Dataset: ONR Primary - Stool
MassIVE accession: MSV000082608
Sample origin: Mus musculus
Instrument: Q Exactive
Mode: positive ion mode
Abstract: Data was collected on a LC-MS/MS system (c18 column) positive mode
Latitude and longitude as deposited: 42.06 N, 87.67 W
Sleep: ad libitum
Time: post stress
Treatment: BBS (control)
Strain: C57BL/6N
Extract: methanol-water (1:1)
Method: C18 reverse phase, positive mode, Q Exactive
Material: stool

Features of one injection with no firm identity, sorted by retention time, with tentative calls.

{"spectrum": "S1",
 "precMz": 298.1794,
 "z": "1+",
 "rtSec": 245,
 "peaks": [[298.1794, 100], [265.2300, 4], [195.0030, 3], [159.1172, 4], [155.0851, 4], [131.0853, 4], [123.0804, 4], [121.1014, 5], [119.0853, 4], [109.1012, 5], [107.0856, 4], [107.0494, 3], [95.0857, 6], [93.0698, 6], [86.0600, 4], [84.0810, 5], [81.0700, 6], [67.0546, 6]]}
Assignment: Tentative composition C19H24NO2+. A better scan would help confirm this. Estimated probability 0.69.
Peak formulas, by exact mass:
  298.1794 C19H24NO2+ precursor
  159.1172 C12H15+
  155.0851 C12H11+
  131.0853 C10H11+
  123.0804 C8H11O+
  121.1014 C9H13+
  119.0853 C9H11+
  109.1012 C8H13+
  107.0856 C8H11+
  107.0494 C7H7O+
  95.0857 C7H11+
  93.0698 C7H9+
  86.0600 C4H8NO+
  84.0810 C5H10N+
  81.0700 C6H9+
  67.0546 C5H7+

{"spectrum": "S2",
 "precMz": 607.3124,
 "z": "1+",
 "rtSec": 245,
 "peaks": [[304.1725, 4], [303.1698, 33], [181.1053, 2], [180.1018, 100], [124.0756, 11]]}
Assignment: Tentative composition C33H43N4O7+. Class: Tetrapyrroles and derivatives. Estimated probability 0.89.
Peak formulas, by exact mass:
  303.1698 C17H23N2O3+
  180.1018 C10H14NO2+
  124.0756 C7H10NO+

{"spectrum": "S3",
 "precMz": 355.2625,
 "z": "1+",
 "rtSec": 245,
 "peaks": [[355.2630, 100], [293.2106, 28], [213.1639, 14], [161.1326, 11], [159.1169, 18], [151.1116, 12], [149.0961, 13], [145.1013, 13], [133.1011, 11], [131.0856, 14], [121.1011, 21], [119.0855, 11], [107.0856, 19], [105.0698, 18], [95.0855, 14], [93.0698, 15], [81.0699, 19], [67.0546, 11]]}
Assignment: Low-mass fragments fit 161.1326 C12H17+, 159.1169 C12H15+, 151.1116 C10H15O+, 149.0961 C10H13O+, 145.1013 C11H13+, 133.1011 C10H13+, 131.0856 C10H11+, 121.1011 C9H13+, 119.0855 C9H11+, 107.0856 C8H11+, 105.0698 C8H9+, 95.0855 C7H11+, 93.0698 C7H9+, 81.0699 C6H9+, 67.0546 C5H7+. Formula: undetermined. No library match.

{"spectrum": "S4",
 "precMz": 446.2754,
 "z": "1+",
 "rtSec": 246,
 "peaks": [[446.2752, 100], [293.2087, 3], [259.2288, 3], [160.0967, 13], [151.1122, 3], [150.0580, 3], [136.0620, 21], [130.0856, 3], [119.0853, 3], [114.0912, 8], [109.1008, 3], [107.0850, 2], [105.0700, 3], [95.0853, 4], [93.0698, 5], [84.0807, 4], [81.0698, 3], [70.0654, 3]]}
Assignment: Tentative composition C23H36N5O4+. This ion alone may not settle the call. Estimated probability 0.57.
Peak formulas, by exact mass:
  446.2752 C23H36N5O4+ precursor
  293.2087 C16H27N3O2+•
  259.2288 C18H29N+•
  160.0967 C7H14NO3+
  151.1122 C10H15O+
  136.0620 C5H6N5+
  130.0856 C6H12NO2+
  119.0853 C9H11+
  114.0912 C6H12NO+
  109.1008 C8H13+
  107.0850 C8H11+
  105.0700 C8H9+
  95.0853 C7H11+
  93.0698 C7H9+
  84.0807 C5H10N+
  81.0698 C6H9+
  70.0654 C4H8N+

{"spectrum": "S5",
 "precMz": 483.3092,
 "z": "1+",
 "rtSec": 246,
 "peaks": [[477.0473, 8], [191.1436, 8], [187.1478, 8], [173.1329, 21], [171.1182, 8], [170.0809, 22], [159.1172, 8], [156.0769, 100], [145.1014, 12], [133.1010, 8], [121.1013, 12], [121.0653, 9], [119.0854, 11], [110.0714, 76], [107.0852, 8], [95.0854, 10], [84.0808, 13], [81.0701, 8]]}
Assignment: Low-mass fragments fit 173.1329 C13H17+, 159.1172 C12H15+, 156.0769 C6H10N3O2+, 145.1014 C11H13+, 133.1010 C10H13+, 121.1013 C9H13+, 121.0653 C8H9O+, 119.0854 C9H11+, 110.0714 C5H8N3+, 107.0852 C8H11+, 95.0854 C7H11+, 84.0808 C5H10N+, 81.0701 C6H9+. Formula: undetermined. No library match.

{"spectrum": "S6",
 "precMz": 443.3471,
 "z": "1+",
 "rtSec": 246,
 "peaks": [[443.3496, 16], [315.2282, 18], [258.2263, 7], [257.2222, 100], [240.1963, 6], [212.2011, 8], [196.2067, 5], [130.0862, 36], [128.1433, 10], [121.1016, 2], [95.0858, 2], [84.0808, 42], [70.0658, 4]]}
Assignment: C24H47N2O5+; most likely C24H46N2O5 as [M+H]+. No structure assigned. A better scan would help confirm this. Estimated probability 0.71.
Peak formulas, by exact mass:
  443.3496 C24H47N2O5+ precursor
  315.2282 C16H31N2O4+
  257.2222 C14H29N2O2+
  240.1963 C14H26NO2+
  212.2011 C13H26NO+
  196.2067 C13H26N+
  130.0862 C6H12NO2+
  128.1433 C8H18N+
  84.0808 C5H10N+
  70.0658 C4H8N+

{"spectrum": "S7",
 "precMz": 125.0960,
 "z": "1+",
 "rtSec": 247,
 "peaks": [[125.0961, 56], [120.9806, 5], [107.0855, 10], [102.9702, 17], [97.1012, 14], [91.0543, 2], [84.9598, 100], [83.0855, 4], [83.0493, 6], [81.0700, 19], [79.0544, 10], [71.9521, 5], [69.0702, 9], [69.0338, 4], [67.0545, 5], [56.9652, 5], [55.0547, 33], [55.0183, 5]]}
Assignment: C8H13O+; most likely C8H12O as [M+H]+. No structure assigned.

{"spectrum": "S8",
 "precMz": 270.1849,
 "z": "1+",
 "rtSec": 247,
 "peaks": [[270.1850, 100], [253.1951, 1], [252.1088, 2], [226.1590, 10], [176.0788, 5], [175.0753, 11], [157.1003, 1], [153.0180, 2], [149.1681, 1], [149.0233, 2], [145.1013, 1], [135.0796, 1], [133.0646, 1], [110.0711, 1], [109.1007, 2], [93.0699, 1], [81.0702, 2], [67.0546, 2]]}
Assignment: Tentative composition C18H24NO+. A better scan would help confirm this.

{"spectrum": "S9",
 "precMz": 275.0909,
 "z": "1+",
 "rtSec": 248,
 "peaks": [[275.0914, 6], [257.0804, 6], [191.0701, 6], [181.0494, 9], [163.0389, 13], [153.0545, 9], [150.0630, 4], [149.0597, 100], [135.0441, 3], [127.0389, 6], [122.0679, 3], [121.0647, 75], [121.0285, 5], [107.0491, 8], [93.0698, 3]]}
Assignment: Tentatively 5'-Hydroxy-O-desmethylangolensin, CC(C(=O)c1cc(O)c(O)cc1O)c1ccc(O)cc1 or a related isomer (C15H14O5, [M+H]+). Class: Stilbenes. Estimated probability 0.51.
Candidates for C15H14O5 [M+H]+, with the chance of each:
  6'-Hydroxy-O-desmethylangolensin, CC(C(=O)c1c(O)cc(O)cc1O)c1ccc(O)cc1: 0.27
  3'-Hydroxy-O-desmethylangolensin, CC(C(=O)c1ccc(O)c(O)c1O)c1ccc(O)cc1: 0.17
  5'-Hydroxy-O-desmethylangolensin, CC(C(=O)c1cc(O)c(O)cc1O)c1ccc(O)cc1: 0.14
  2,5-dihydroxy-4-[1-(4-hydroxyphenyl)ethyl]benzoic acid, CC(c1ccc(O)cc1)c1cc(O)c(C(=O)O)cc1O: 0.04
  something else: 0.38
Peak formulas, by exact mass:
  275.0914 C15H15O5+ precursor
  257.0804 C15H13O4+ (H2O lost)
  191.0701 C11H11O3+ (C4H4O2 lost)
  181.0494 C9H9O4+ (C6H6O lost)
  163.0389 C9H7O3+
  153.0545 C8H9O3+
  149.0597 C9H9O2+
  127.0389 C6H7O3+
  121.0647 C8H9O+
  121.0285 C7H5O2+
  107.0491 C7H7O+

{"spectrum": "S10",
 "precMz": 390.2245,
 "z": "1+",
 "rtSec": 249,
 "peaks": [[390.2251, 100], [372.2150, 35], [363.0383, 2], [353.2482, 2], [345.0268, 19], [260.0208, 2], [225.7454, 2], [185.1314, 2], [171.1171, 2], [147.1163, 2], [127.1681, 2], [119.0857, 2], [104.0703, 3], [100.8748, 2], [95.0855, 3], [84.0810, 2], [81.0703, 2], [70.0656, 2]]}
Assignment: Tentative composition C20H33NNaO5+. Estimated probability 0.51.
Peak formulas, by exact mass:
  390.2251 C20H33NNaO5+ precursor
  372.2150 C20H31NNaO4+ (H2O lost)
  171.1171 C13H15+
  147.1163 C11H15+
  119.0857 C9H11+
  104.0703 C4H10NO2+
  95.0855 C7H11+
  84.0810 C5H10N+
  81.0703 C6H9+
  70.0656 C4H8N+

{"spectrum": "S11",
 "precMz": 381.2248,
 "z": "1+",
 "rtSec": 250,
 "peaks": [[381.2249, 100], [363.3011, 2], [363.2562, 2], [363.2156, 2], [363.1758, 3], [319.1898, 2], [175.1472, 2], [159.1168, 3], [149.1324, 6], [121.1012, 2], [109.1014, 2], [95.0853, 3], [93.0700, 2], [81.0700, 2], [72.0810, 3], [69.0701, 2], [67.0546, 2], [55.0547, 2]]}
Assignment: Losses from the precursor: H2O to 363.2156. Low-mass fragments fit 159.1168 C12H15+, 149.1324 C11H17+, 121.1012 C9H13+, 109.1014 C8H13+, 95.0853 C7H11+, 93.0700 C7H9+, 81.0700 C6H9+, 72.0810 C4H10N+, 69.0701 C5H9+, 67.0546 C5H7+, 55.0547 C4H7+. Formula: undetermined. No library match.

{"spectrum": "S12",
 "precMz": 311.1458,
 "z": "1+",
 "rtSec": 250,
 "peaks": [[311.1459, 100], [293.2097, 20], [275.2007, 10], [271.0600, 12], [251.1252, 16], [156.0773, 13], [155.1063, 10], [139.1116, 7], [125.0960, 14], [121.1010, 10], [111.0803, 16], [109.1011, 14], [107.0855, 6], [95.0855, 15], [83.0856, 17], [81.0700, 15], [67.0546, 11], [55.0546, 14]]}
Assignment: The ion at 156.0773 would be the monomer if this is a proton-bound dimer. Losses from the precursor: C2H4O2 to 251.1252. Low-mass fragments fit 139.1116 C9H15O+, 125.0960 C8H13O+, 121.1010 C9H13+, 111.0803 C7H11O+, 109.1011 C8H13+, 107.0855 C8H11+, 95.0855 C7H11+, 83.0856 C6H11+, 81.0700 C6H9+, 67.0546 C5H7+, 55.0546 C4H7+. Formula: undetermined. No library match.

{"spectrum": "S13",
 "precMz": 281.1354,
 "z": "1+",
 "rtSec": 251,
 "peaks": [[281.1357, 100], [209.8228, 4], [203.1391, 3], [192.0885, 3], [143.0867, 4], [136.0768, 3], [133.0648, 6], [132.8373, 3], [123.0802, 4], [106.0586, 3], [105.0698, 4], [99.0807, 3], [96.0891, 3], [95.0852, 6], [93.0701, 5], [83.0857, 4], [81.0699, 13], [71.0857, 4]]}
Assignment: Low-mass fragments fit 123.0802 C8H11O+, 105.0698 C8H9+, 99.0807 C6H11O+, 95.0852 C7H11+, 93.0701 C7H9+, 83.0857 C6H11+, 81.0699 C6H9+, 71.0857 C5H11+. Formula: undetermined. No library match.

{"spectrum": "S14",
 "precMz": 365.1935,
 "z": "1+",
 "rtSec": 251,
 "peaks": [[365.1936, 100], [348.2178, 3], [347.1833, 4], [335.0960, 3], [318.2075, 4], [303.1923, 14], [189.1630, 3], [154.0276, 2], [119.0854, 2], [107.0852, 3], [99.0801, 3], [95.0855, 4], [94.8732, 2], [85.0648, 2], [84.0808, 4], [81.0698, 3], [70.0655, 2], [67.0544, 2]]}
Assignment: Losses from the precursor: H2O to 347.1833. Low-mass fragments fit 119.0854 C9H11+, 107.0852 C8H11+, 95.0855 C7H11+, 85.0648 C5H9O+, 84.0808 C5H10N+, 81.0698 C6H9+, 70.0655 C4H8N+, 67.0544 C5H7+. Formula: undetermined. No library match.

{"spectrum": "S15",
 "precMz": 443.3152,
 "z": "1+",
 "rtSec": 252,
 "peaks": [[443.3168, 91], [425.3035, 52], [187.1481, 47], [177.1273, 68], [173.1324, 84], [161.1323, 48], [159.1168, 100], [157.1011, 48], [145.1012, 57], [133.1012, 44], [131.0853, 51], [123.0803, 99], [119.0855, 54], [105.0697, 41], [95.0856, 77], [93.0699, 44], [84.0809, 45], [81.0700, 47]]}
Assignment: Low-mass fragments fit 173.1324 C13H17+, 161.1323 C12H17+, 159.1168 C12H15+, 157.1011 C12H13+, 145.1012 C11H13+, 133.1012 C10H13+, 131.0853 C10H11+, 123.0803 C8H11O+, 119.0855 C9H11+, 105.0697 C8H9+, 95.0856 C7H11+, 93.0699 C7H9+, 84.0809 C5H10N+, 81.0700 C6H9+. Formula: undetermined. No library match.

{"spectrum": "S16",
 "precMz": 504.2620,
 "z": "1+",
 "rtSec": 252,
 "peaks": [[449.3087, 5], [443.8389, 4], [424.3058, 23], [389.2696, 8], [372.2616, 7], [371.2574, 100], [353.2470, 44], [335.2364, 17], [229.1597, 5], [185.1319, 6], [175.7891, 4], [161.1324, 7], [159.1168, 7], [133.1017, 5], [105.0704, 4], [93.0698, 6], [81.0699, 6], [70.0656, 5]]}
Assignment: Tentative composition C24H42NO8S+. Some main peaks are unassigned, so the spectrum may be mixed.

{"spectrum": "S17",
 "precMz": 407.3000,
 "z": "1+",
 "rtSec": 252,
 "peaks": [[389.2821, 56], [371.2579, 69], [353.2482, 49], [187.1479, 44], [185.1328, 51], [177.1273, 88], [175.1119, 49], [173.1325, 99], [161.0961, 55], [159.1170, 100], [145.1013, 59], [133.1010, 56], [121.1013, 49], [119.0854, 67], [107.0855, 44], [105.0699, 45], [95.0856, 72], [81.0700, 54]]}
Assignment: C24H40NO4+; most likely C24H36O4 as [M+NH4]+. No structure assigned. What was isolated is the M+1 isotope of that ion. Estimated probability 0.75.

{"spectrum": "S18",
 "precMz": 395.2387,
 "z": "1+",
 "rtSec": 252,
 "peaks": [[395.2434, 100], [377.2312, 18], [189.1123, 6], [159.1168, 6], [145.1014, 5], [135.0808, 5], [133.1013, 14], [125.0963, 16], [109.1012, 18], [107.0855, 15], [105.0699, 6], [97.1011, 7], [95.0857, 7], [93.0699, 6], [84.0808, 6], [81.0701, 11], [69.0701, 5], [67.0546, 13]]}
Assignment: Low-mass fragments fit 159.1168 C12H15+, 145.1014 C11H13+, 135.0808 C9H11O+, 133.1013 C10H13+, 125.0963 C8H13O+, 109.1012 C8H13+, 107.0855 C8H11+, 105.0699 C8H9+, 97.1011 C7H13+, 95.0857 C7H11+, 93.0699 C7H9+, 84.0808 C5H10N+, 81.0701 C6H9+, 69.0701 C5H9+, 67.0546 C5H7+. Formula: undetermined. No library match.

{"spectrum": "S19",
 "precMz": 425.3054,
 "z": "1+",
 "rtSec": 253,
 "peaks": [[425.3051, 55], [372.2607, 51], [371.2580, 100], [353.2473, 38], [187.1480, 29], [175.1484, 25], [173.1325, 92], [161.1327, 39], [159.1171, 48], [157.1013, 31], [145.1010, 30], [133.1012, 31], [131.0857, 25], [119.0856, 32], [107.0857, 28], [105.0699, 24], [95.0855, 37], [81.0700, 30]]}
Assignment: Low-mass fragments fit 173.1325 C13H17+, 161.1327 C12H17+, 159.1171 C12H15+, 157.1013 C12H13+, 145.1010 C11H13+, 133.1012 C10H13+, 131.0857 C10H11+, 119.0856 C9H11+, 107.0857 C8H11+, 105.0699 C8H9+, 95.0855 C7H11+, 81.0700 C6H9+. Formula: undetermined. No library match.

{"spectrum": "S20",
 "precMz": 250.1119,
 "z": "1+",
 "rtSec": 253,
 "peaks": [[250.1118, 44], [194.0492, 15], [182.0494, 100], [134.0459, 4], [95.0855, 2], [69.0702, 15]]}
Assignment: Tentatively N-(3-methylbut-2-enyl)-2-methylsulfanyl-7H-purin-6-amine, CSc1nc(NCC=C(C)C)c2[nH]cnc2n1 (C11H15N5S, [M+H]+). Estimated probability 0.62.
Candidates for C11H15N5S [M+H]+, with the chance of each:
  N-(3-methylbut-2-enyl)-2-methylsulfanyl-7H-purin-6-amine, CSc1nc(NCC=C(C)C)c2[nH]cnc2n1: 0.62
  something else: 0.38
Peak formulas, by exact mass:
  250.1118 C11H16N5S+ precursor
  194.0492 C7H8N5S+ (C4H8 lost)
  182.0494 C6H8N5S+ (C5H8 lost)
  134.0459 C5H4N5+
  69.0702 C5H9+

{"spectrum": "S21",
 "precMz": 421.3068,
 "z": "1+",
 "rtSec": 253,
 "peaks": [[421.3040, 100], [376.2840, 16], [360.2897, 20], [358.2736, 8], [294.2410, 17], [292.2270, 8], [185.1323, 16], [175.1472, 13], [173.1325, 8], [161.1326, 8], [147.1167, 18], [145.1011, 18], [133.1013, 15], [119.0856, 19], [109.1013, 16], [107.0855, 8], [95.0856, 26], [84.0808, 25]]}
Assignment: Tentative composition C24H41N2O4+. Estimated probability 0.78.
Peak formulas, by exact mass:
  421.3040 C24H41N2O4+ precursor
  376.2840 C23H38NO3+ (CH3NO lost)
  360.2897 C23H38NO2+ (CH3NO2 lost)
  358.2736 C23H36NO2+ (CH5NO2 lost)
  292.2270 C18H30NO2+
  185.1323 C14H17+
  175.1472 C13H19+
  173.1325 C13H17+
  161.1326 C12H17+
  147.1167 C11H15+
  145.1011 C11H13+
  133.1013 C10H13+
  119.0856 C9H11+
  109.1013 C8H13+
  107.0855 C8H11+
  95.0856 C7H11+
  84.0808 C5H10N+

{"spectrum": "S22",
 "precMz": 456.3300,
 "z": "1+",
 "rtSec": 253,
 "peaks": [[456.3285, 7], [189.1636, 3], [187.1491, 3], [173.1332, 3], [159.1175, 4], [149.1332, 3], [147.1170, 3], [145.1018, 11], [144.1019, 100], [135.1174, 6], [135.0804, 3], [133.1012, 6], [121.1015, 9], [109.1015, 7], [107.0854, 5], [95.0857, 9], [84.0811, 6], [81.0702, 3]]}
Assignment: Low-mass fragments fit 145.1018 C11H13+, 144.1019 C7H14NO2+, 135.1174 C10H15+, 133.1012 C10H13+, 121.1015 C9H13+, 109.1015 C8H13+, 107.0854 C8H11+, 95.0857 C7H11+, 84.0811 C5H10N+. Ranked ion formulas (unconfirmed): C25H46NO6+ (score 0.22, explains 93%). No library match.

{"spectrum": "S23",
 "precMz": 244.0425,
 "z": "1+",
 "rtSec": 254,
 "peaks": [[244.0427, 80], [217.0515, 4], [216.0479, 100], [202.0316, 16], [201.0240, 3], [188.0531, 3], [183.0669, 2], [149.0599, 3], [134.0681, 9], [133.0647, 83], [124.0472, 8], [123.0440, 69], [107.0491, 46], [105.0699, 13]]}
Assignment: Tentative composition C13H10NO2S+. Estimated probability 0.78.
Peak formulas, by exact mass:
  244.0427 C13H10NO2S+ precursor
  216.0479 C12H10NOS+ (CO lost)
  202.0316 C11H8NOS+ (C2H2O lost)
  123.0440 C7H7O2+
  107.0491 C7H7O+

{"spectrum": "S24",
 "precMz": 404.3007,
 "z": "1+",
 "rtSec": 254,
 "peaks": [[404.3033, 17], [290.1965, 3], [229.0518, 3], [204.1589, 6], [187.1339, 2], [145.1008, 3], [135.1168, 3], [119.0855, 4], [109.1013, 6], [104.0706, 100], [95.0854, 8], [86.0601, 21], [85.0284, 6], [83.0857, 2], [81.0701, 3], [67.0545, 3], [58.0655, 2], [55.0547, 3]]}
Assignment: A weak lead: CAR 14:0;O2, C21H41NO6, [M+H]+. A better scan would help confirm this. Estimated probability 0.52.
Peak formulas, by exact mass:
  404.3033 C21H42NO6+ precursor
  204.1589 C10H22NO3+
  109.1013 C8H13+
  104.0706 C4H10NO2+
  95.0854 C7H11+
  86.0601 C4H8NO+
  85.0284 C4H5O2+

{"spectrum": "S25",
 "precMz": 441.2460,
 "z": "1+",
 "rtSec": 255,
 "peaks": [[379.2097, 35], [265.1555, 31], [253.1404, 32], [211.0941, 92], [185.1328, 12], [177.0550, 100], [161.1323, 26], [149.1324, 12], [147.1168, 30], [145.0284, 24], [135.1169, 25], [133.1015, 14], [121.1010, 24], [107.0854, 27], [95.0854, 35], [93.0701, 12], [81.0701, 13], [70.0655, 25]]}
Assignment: Low-mass fragments fit 161.1323 C12H17+, 149.1324 C11H17+, 147.1168 C11H15+, 135.1169 C10H15+, 133.1015 C10H13+, 121.1010 C9H13+, 107.0854 C8H11+, 95.0854 C7H11+, 93.0701 C7H9+, 81.0701 C6H9+, 70.0655 C4H8N+. Formula: undetermined. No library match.
